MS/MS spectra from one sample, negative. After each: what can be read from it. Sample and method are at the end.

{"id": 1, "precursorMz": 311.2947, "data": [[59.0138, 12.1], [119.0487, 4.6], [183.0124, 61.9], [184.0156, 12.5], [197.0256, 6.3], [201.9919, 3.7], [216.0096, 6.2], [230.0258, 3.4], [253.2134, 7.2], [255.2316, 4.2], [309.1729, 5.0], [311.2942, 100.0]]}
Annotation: Best ion formula, uncertain: C20H39O2-.

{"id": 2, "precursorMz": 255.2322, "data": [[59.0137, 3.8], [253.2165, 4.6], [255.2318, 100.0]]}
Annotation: Likely formula C16H32O2 ([M-H]-, ion C16H31O2-).

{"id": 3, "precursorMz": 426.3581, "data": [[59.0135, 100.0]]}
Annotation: Best ion formula, uncertain: C25H48NO4-. Confidence 0.82.
Annotated peaks: 59.0135 C2H3O2-

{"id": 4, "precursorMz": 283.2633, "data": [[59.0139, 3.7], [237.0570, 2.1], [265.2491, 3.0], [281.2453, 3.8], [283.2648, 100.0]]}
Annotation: Likely formula C18H36O2 ([M-H]-, ion C18H35O2-).
